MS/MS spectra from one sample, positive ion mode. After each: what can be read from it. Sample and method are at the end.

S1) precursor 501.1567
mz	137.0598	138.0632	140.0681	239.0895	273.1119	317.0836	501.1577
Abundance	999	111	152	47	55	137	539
label	C8H9O2+	-	-	C10H16NaO5+	C16H17O4+	C11H18NaO9+ (C9H12O4 lost)	precursor
Annotation?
[M+Na]+ of C20H30O13; a weak lead is Kelampayoside A, COc1cc(OC2OC(COC3OCC(O)(CO)C3O)C(O)C(O)C2O)cc(OC)c1OC or something close to it. Estimated probability 0.64. It comes off at 37 s.
Chance of each structure for C20H30O13 [M+Na]+: Kelampayoside A, COc1cc(OC2OC(COC3OCC(O)(CO)C3O)C(O)C(O)C2O)cc(OC)c1OC 0.10; COc1cc(OC2OC(COC3OCC(O)C(O)C3O)C(O)C(O)C2O)cc(OC)c1OC 0.04; not listed 0.86

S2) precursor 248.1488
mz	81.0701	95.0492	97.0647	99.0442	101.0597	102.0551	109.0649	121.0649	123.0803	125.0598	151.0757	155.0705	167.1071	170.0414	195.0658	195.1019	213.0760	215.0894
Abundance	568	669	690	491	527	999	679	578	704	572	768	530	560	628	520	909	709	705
label	C6H9+ (C5H13NO5 lost)	C6H7O+ (C5H15NO4 lost)	C6H9O+ (C5H13NO4 lost)	C5H7O2+ (C6H15NO3 lost)	C5H9O2+ (C6H13NO3 lost)	C4H8NO2+ (C7H14O3 lost)	C7H9O+ (C4H13NO4 lost)	C8H9O+ (C3H13NO4 lost)	-	C7H9O2+ (C4H13NO3 lost)	C9H11O2+ (C2H11NO3 lost)	C8H11O3+ (C3H11NO2 lost)	C10H15O2+ (CH7NO3 lost)	-	-	C11H15O3+ (2 H2O + NH3 lost)	-	-
What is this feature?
Best ion formula, uncertain: C11H22NO5+. Estimated probability 0.61. It comes off at 37 s.

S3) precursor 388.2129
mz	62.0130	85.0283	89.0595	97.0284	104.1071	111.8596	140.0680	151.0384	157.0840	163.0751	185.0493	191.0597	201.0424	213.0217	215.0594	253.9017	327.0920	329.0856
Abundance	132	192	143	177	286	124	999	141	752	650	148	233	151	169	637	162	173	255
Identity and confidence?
Best ion formula, uncertain: C22H30NO5+. This scan alone may not settle the call. It comes off at 37 s.

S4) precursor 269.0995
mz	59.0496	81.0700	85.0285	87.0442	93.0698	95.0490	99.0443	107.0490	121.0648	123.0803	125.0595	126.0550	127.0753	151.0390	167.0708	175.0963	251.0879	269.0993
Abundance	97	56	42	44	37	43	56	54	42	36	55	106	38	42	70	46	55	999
label	C3H7O+	C6H9+ (C5H9NaO6 lost)	C4H5O2+ (C7H13NaO4 lost)	C4H7O2+ (C7H11NaO4 lost)	C7H9+ (C4H9NaO6 lost)	C6H7O+ (C5H11NaO5 lost)	C5H7O2+ (C6H11NaO4 lost)	C7H7O+ (C4H11NaO5 lost)	C8H9O+ (C3H9NaO5 lost)	-	C7H9O2+ (C4H9NaO4 lost)	-	C7H11O2+ (C4H7NaO4 lost)	C8H7O3+ (C3H11NaO3 lost)	C9H11O3+ (C2H7NaO3 lost)	C8H15O4+ (C3H3NaO2 lost)	C11H16NaO5+ (H2O lost)	precursor
Identity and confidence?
Best ion formula, uncertain: C11H18NaO6+. This scan alone may not settle the call. Estimated probability 0.79. It comes off at 38 s.

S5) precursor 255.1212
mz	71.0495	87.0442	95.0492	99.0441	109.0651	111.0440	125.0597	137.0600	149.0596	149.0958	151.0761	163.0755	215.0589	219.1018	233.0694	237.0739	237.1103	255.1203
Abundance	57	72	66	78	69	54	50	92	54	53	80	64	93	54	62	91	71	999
label	C4H7O+ (C7H13NaO4 lost)	C4H7O2+ (C7H13NaO3 lost)	C6H7O+ (C5H13NaO4 lost)	C5H7O2+ (C6H13NaO3 lost)	C7H9O+ (C4H11NaO4 lost)	C6H7O2+ (C5H13NaO3 lost)	C7H9O2+ (C4H11NaO3 lost)	C8H9O2+ (C3H11NaO3 lost)	C9H9O2+ (C2H11NaO3 lost)	C10H13O+ (CH7NaO4 lost)	C9H11O2+ (C2H9NaO3 lost)	C10H11O2+ (CH9NaO3 lost)	-	-	-	-	C11H18NaO4+ (H2O lost)	precursor
What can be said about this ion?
Best ion formula, uncertain: C11H20NaO5+. This scan alone may not settle the call. Estimated probability 0.75. It comes off at 38 s.

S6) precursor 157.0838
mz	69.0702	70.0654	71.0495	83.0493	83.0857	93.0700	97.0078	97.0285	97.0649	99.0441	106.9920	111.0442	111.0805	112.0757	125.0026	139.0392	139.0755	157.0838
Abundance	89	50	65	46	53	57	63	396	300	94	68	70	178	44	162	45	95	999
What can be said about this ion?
No confident formula. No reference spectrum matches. It comes off at 38 s.

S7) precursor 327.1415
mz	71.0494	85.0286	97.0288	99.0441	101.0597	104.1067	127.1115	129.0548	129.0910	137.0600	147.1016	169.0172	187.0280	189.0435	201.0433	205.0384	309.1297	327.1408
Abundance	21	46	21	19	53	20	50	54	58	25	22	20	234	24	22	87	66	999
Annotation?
Mass differences fit H2O to 309.1297. Fragments with one fitting formula: 104.1067 C5H14NO+, 97.0288 C5H5O2+, 85.0286 C4H5O2+. No confident formula. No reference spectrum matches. It comes off at 39 s.

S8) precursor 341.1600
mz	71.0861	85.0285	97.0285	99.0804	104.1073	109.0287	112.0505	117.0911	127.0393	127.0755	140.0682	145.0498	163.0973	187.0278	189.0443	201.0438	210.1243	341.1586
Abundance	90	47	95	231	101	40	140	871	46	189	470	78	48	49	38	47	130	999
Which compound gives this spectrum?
Ranked ion formulas (unconfirmed): C18H21N4O3+, score 0.56. Top candidate: [M+H]+ of C18H20N4O3. If C18H21N4O3+: fragments: 210.1243 C10H16N3O2+, 163.0973 C8H11N4+, 145.0498 C7H5N4+, 127.0755 C7H11O2+, 127.0393 C6H7O3+, 117.0911 C6H13O2+, 112.0505 C4H6N3O+, 109.0287 C6H5O2+, 104.1073 C5H14NO+, 99.0804 C6H11O+, 97.0285 C5H5O2+, 85.0285 C4H5O2+, 71.0861 C5H11+. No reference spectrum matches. It comes off at 39 s.

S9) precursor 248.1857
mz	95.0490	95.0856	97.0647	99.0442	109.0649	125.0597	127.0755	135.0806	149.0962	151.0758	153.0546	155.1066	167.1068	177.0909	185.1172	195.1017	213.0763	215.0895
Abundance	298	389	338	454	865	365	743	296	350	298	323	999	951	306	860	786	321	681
label	C6H7O+ (C6H19NO3 lost)	C7H11+ (C5H15NO4 lost)	C6H9O+ (C6H17NO3 lost)	C5H7O2+ (C7H19NO2 lost)	C7H9O+ (C5H17NO3 lost)	C7H9O2+ (C5H17NO2 lost)	C7H11O2+ (C5H15NO2 lost)	-	C10H13O+ (C2H13NO3 lost)	-	-	C9H15O2+ (C3H11NO2 lost)	C10H15O2+ (C2H11NO2 lost)	-	C10H17O3+ (C2H9NO lost)	-	-	-
Identity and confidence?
Ion C12H26NO4+, likely [M+NH4]+ of C12H22O4; structure open. Estimated probability 0.78. It comes off at 40 s.

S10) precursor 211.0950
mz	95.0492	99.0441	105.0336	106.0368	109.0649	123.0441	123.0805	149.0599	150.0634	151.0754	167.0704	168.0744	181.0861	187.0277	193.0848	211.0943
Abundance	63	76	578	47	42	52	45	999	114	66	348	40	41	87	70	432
label	C6H7O+ (C5H8O3 lost)	C5H7O2+ (C6H8O2 lost)	C7H5O+ (C4H10O3 lost)	-	C7H9O+ (C4H6O3 lost)	C7H7O2+ (C4H8O2 lost)	-	C9H9O2+ (C2H6O2 lost)	-	C9H11O2+ (C2H4O2 lost)	C9H11O3+ (C2H4O lost)	-	C10H13O3+ (CH2O lost)	-	C11H13O3+ (H2O lost)	precursor
Identity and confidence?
[M+H]+ of C11H14O4; a weak lead is 2-(2-Hydroxyethoxy)ethyl benzoate, O=C(OCCOCCO)c1ccccc1 or something close to it. Likely class: Benzene and substituted derivatives. Estimated probability 0.52. It comes off at 41 s.
Chance of each structure for C11H14O4 [M+H]+: 2-(2-Hydroxyethoxy)ethyl benzoate, O=C(OCCOCCO)c1ccccc1 0.41; not listed 0.59

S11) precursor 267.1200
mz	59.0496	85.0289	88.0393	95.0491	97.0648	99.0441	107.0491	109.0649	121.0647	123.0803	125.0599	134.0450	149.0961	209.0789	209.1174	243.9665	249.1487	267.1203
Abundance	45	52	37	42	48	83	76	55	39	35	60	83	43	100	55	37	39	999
label	C3H7O+	C4H5O2+ (C8H15NaO3 lost)	-	C6H7O+ (C6H13NaO4 lost)	C6H9O+ (C6H11NaO4 lost)	C5H7O2+ (C7H13NaO3 lost)	C7H7O+ (C5H13NaO4 lost)	C7H9O+ (C5H11NaO4 lost)	C8H9O+ (C4H11NaO4 lost)	-	C7H9O2+ (C5H11NaO3 lost)	-	C10H13O+ (C2H7NaO4 lost)	C9H14NaO4+ (C3H6O lost)	C12H17O3+ (H3NaO2 lost)	-	-	precursor
What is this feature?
Ion C12H20NaO5+, likely [M+Na]+ of C12H20O5; structure open. This scan alone may not settle the call. Estimated probability 0.70. It comes off at 41 s.

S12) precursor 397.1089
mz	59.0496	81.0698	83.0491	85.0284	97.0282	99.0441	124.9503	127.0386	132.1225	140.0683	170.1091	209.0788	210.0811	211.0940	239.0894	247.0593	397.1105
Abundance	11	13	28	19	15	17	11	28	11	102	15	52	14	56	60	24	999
label	C3H7O+	C6H9+	C5H7O+	C4H5O2+	C5H5O2+	C5H7O2+	-	C6H7O3+	-	-	C13H14+•	C9H14NaO4+ (C7H8O6 lost)	-	C9H16NaO4+ (C7H6O6 lost)	C10H16NaO5+ (C6H6O5 lost)	-	precursor
Identity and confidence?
Best ion formula, uncertain: C16H22NaO10+. This scan alone may not settle the call. Estimated probability 0.74. It comes off at 42 s.

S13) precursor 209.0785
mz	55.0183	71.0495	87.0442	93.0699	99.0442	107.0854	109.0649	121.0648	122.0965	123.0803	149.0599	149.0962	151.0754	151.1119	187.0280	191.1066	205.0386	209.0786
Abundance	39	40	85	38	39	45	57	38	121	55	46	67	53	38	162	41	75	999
label	C3H3O+ (C6H11NaO3 lost)	C4H7O+ (C5H7NaO3 lost)	C4H7O2+ (C5H7NaO2 lost)	C7H9+ (C2H5NaO4 lost)	C5H7O2+ (C4H7NaO2 lost)	C8H11+ (CH3NaO4 lost)	C7H9O+ (C2H5NaO3 lost)	C8H9O+ (CH5NaO3 lost)	-	-	C9H9O2+ (H5NaO2 lost)	-	C9H11O2+ (H3NaO2 lost)	-	-	-	-	precursor
Best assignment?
Best ion formula, uncertain: C9H14NaO4+. Estimated probability 0.61. It comes off at 42 s.

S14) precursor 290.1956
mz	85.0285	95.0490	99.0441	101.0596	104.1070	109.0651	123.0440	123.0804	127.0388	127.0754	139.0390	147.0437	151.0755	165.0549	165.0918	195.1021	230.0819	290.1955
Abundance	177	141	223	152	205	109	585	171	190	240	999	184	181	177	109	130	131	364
label	C4H5O2+	C6H7O+ (C8H21NO4 lost)	C5H7O2+ (C9H21NO3 lost)	C5H9O2+ (C9H19NO3 lost)	C5H14NO+ (C9H14O4 lost)	C7H9O+ (C7H19NO4 lost)	C7H7O2+ (C7H21NO3 lost)	-	C6H7O3+ (C8H21NO2 lost)	C7H11O2+ (C7H17NO3 lost)	C7H7O3+ (C7H21NO2 lost)	C9H7O2+ (C5H21NO3 lost)	C9H11O2+ (C5H17NO3 lost)	-	-	C11H15O3+ (C3H13NO2 lost)	-	precursor
What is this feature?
Best ion formula, uncertain: C14H28NO5+. This scan alone may not settle the call. Estimated probability 0.80. It comes off at 42 s.

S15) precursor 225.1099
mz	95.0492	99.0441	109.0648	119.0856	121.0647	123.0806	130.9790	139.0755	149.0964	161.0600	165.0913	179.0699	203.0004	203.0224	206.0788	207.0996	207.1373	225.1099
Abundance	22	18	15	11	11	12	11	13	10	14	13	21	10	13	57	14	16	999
label	C6H7O+ (C4H11NaO3 lost)	C5H7O2+ (C5H11NaO2 lost)	C7H9O+ (C3H9NaO3 lost)	C9H11+ (CH7NaO4 lost)	C8H9O+ (C2H9NaO3 lost)	-	-	C8H11O2+ (C2H7NaO2 lost)	C10H13O+ (H5NaO3 lost)	-	C10H13O2+ (H5NaO2 lost)	-	-	-	-	C10H16NaO3+ (H2O lost)	-	precursor
What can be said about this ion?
Best ion formula, uncertain: C10H18NaO4+. This scan alone may not settle the call. Estimated probability 0.76. It comes off at 42 s.

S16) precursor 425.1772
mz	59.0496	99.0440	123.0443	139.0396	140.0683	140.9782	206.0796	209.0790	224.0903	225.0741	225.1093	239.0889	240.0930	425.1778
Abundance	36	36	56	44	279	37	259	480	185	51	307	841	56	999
label	C3H7O+	C5H7O2+	C7H7O2+	C7H7O3+	-	-	-	C9H14NaO4+	-	C9H14NaO5+	C10H18NaO4+	C10H16NaO5+ (C9H14O4 lost)	-	precursor
Annotation?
Ion C19H30NaO9+, likely [M+Na]+ of C19H30O9; structure open. Another ion of the same compound would help confirm this. Estimated probability 0.87. It comes off at 42 s.

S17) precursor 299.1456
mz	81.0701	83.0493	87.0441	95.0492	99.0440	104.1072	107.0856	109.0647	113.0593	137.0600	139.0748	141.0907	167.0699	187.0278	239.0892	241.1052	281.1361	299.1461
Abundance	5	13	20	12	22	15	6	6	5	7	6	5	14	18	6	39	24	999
label	C6H9+	C5H7O+	C4H7O2+	C6H7O+	C5H7O2+	-	C8H11+ (C5H13NaO6 lost)	C7H9O+ (C6H15NaO5 lost)	C6H9O2+ (C7H15NaO4 lost)	C8H9O2+ (C5H15NaO4 lost)	C8H11O2+ (C5H13NaO4 lost)	C8H13O2+ (C5H11NaO4 lost)	-	-	C10H16NaO5+ (C3H8O lost)	C10H18NaO5+ (C3H6O lost)	C13H22NaO5+ (H2O lost)	precursor
Best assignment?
Ion C13H24NaO6+, likely [M+Na]+ of C13H24O6; structure open. Estimated probability 0.70. It comes off at 43 s.
Chance of each structure for C13H24O6 [M+Na]+: CC1(C)OCC(C(O)C(O)C2(C)COC(C)(C)O2)O1 0.06; 1,3-bis(2,2-dimethyl-1,3-dioxolan-4-yl)propane-1,2-diol, CC1(C)OCC(CC(O)C(O)C2COC(C)(C)O2)O1 0.05; not listed 0.89

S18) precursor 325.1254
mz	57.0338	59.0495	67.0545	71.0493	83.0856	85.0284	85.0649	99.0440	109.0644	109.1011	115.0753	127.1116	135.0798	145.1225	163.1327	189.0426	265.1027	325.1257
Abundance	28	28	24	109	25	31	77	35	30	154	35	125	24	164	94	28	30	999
label	C3H5O+	C3H7O+	C5H7+	C4H7O+	C6H11+	C4H5O2+	C5H9O+	C5H7O2+	C7H9O+	C8H13+	C6H11O2+	C8H15O+ (C6H7NaO6 lost)	-	C8H17O2+ (C6H5NaO5 lost)	C8H19O3+ (C6H3NaO4 lost)	-	-	precursor
Annotation?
Best ion formula, uncertain: C14H22NaO7+. This scan alone may not settle the call. Estimated probability 0.69. It comes off at 45 s.
Chance of each structure for C14H22O7 [M+Na]+: (5,6-diacetyloxy-3,4-dimethyloxan-2-yl)methyl acetate, CC(=O)OCC1OC(OC(C)=O)C(OC(C)=O)C(C)C1C 0.11; (3,6-diacetyloxy-4,5-dimethyloxan-2-yl)methyl acetate, CC(=O)OCC1OC(OC(C)=O)C(C)C(C)C1OC(C)=O 0.06; (3,4-diacetyloxy-5,6-dimethyloxan-2-yl)methyl acetate, CC(=O)OCC1OC(C)C(C)C(OC(C)=O)C1OC(C)=O 0.06; CC(=O)OCC1OC(C(C)C)C(OC(C)=O)C1OC(C)=O 0.04; (3,5-diacetyloxy-4,6-dimethyloxan-2-yl)methyl acetate, CC(=O)OCC1OC(C)C(OC(C)=O)C(C)C1OC(C)=O 0.03; not listed 0.70

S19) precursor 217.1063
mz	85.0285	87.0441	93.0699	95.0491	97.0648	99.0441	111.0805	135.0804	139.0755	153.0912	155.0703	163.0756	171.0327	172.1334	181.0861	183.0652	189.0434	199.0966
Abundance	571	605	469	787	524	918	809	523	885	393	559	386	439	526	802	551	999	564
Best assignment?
Best ion formula, uncertain: C9H14N4NaO+. This scan alone may not settle the call. It comes off at 45 s.

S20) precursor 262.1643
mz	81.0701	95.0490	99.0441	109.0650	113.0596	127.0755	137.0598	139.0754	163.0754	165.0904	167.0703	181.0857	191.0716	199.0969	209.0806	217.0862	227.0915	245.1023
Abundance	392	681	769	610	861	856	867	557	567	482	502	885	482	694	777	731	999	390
label	C6H9+ (C6H15NO5 lost)	C6H7O+ (C6H17NO4 lost)	C5H7O2+ (C7H17NO3 lost)	C7H9O+ (C5H15NO4 lost)	C6H9O2+ (C6H15NO3 lost)	C7H11O2+ (C5H13NO3 lost)	C8H9O2+ (C4H15NO3 lost)	C8H11O2+ (C4H13NO3 lost)	C10H11O2+ (C2H13NO3 lost)	C10H13O2+ (C2H11NO3 lost)	C9H11O3+ (C3H13NO2 lost)	C10H13O3+ (C2H11NO2 lost)	-	C10H15O4+ (C2H9NO lost)	-	-	-	-
Best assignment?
Ion C12H24NO5+, likely [M+NH4]+ of C12H20O5; structure open. Estimated probability 0.78. It comes off at 46 s.

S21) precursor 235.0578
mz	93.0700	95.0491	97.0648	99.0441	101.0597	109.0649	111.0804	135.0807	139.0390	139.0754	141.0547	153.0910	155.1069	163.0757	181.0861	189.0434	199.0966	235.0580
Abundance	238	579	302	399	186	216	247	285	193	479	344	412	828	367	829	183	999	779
label	C7H9+ (C3H3NaO5 lost)	C6H7O+ (C4H5NaO4 lost)	C6H9O+ (C4H3NaO4 lost)	C5H7O2+ (C5H5NaO3 lost)	C5H9O2+ (C5H3NaO3 lost)	C7H9O+ (C3H3NaO4 lost)	C7H11O+ (C3HNaO4 lost)	-	C7H7O3+ (C3H5NaO2 lost)	C8H11O2+ (C2HNaO3 lost)	C7H9O3+ (C3H3NaO2 lost)	-	-	-	-	-	-	precursor
What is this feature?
Composition C10H12NaO5+; not identified further. Another ion of the same compound would help confirm this. Estimated probability 0.94. It comes off at 47 s.

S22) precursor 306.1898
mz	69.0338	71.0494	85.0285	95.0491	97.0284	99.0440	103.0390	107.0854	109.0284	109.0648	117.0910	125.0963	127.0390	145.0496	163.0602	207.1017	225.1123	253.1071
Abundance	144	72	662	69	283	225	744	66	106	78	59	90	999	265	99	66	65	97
label	C4H5O+	C4H7O+	C4H5O2+	C6H7O+	C5H5O2+	C5H7O2+	C4H7O3+	C8H11+ (C6H17NO6 lost)	C6H5O2+ (C8H23NO4 lost)	C7H9O+ (C7H19NO5 lost)	C6H13O2+ (C8H15NO4 lost)	-	C6H7O3+ (C8H21NO3 lost)	C6H9O4+ (C8H19NO2 lost)	C6H11O5+ (C8H17NO lost)	C12H15O3+ (C2H13NO3 lost)	C12H17O4+ (C2H11NO2 lost)	-
Best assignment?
Ion C14H28NO6+, likely [M+NH4]+ of C14H24O6; structure open. Estimated probability 0.85. It comes off at 47 s.

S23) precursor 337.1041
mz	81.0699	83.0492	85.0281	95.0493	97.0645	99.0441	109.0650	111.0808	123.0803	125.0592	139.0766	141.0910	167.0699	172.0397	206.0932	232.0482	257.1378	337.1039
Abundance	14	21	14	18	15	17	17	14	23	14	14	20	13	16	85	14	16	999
label	C6H9+	C5H7O+	C4H5O2+	C6H7O+	C6H9O+	C5H7O2+	C7H9O+	C7H11O+	-	C7H9O2+	-	C8H13O2+ (C10H5NaO3 lost)	C9H11O3+ (C9H7NaO2 lost)	-	C12H14O3+•	C14H9NaO2+•	-	precursor
Which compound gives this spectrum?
Best ion formula, uncertain: C18H18NaO5+. This scan alone may not settle the call. Estimated probability 0.66. It comes off at 48 s.

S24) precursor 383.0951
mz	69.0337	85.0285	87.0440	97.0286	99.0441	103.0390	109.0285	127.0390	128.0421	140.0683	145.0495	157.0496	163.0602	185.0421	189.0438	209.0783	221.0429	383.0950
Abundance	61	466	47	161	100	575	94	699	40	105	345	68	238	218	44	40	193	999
label	C4H5O+	C4H5O2+	C4H7O2+	C5H5O2+	C5H7O2+	C4H7O3+	C6H5O2+	C6H7O3+	-	-	C6H9O4+	C7H9O4+	C6H11O5+	C6H10NaO5+ (C9H10O5 lost)	-	C9H14NaO4+ (C6H6O6 lost)	C9H10NaO5+ (C6H10O5 lost)	precursor
What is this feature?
Ion C15H20NaO10+, likely [M+Na]+ of C15H20O10; structure open. Estimated probability 0.73. It comes off at 49 s.

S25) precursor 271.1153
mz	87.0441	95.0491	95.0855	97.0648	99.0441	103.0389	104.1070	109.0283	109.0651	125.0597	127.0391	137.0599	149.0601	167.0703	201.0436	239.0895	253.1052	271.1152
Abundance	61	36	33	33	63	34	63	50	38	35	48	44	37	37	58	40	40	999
label	C4H7O2+ (C7H13NaO4 lost)	C6H7O+ (C5H13NaO5 lost)	C7H11+ (C4H9NaO6 lost)	C6H9O+ (C5H11NaO5 lost)	C5H7O2+ (C6H13NaO4 lost)	C4H7O3+ (C7H13NaO3 lost)	-	C6H5O2+ (C5H15NaO4 lost)	C7H9O+ (C4H11NaO5 lost)	C7H9O2+ (C4H11NaO4 lost)	C6H7O3+ (C5H13NaO3 lost)	C8H9O2+ (C3H11NaO4 lost)	C9H9O2+ (C2H11NaO4 lost)	C9H11O3+ (C2H9NaO3 lost)	-	C10H16NaO5+ (CH4O lost)	C11H18NaO5+ (H2O lost)	precursor
Annotation?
Ion C11H20NaO6+, likely [M+Na]+ of C11H20O6; structure open. This scan alone may not settle the call. Estimated probability 0.84. It comes off at 49 s.

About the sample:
Organism: Homo sapiens
Mass spectrometer: Q Exactive
Sample: material: oral cavity swab; extract: ethanol-water (9:1); time: day 7; method: C18 reverse phase, positive ESI, Q Exactive
Repository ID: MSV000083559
